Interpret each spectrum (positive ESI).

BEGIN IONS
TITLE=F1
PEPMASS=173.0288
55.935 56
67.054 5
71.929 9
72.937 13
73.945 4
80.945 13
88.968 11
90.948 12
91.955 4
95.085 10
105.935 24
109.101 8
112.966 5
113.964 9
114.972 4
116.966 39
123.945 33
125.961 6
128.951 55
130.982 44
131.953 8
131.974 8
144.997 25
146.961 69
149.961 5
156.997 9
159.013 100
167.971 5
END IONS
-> Likely inorganic or metal-containing ion. (p = 0.80). Retention 229 s.

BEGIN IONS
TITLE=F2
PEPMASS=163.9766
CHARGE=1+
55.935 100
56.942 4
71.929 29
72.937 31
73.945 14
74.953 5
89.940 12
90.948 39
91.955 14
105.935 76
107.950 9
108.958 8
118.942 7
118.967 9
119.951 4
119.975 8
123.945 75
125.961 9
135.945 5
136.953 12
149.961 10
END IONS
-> Likely inorganic or metal-containing ion. (p = 0.80). Retention 230 s.

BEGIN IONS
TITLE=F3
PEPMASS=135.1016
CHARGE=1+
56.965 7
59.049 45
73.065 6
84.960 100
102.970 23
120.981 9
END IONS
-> Ion formula C6H15O3+; adduct and structure open. Some main peaks are unassigned, so the spectrum may be mixed. Retention 230 s.

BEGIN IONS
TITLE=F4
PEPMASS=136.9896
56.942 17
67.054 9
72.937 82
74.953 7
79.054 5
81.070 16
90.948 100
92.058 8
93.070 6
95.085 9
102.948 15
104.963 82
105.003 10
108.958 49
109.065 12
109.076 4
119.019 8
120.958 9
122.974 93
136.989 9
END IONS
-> Likely inorganic or metal-containing ion. (p = 0.80). Retention 229 s.

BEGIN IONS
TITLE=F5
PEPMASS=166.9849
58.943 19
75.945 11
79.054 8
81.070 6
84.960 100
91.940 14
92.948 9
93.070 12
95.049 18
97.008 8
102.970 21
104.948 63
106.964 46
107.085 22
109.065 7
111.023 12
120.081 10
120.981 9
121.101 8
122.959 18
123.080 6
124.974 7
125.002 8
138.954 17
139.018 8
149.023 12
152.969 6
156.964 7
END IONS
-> Likely inorganic or metal-containing ion. (p = 0.80). Retention 230 s.

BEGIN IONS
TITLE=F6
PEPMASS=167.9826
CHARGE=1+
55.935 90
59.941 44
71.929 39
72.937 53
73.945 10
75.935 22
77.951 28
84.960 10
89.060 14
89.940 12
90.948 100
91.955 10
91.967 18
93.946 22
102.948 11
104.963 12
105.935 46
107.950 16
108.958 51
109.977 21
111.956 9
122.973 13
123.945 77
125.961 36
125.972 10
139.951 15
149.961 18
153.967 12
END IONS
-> Likely inorganic or metal-containing ion. (p = 0.80). Retention 230 s.

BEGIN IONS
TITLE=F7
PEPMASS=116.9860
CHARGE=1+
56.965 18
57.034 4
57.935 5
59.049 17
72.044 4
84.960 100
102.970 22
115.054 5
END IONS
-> Likely inorganic or metal-containing ion. (p = 0.80). Retention 229 s.

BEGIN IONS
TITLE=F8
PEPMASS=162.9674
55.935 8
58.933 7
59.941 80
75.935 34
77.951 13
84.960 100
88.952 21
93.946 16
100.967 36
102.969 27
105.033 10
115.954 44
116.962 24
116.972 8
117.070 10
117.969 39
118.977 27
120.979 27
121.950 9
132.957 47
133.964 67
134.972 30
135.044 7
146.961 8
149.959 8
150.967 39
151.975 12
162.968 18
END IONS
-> Likely inorganic or metal-containing ion. (p = 0.80). Retention 230 s.

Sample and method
Instrument: Q Exactive
Run type: blank
Dataset: BAAT knockout mouse metabolome
MassIVE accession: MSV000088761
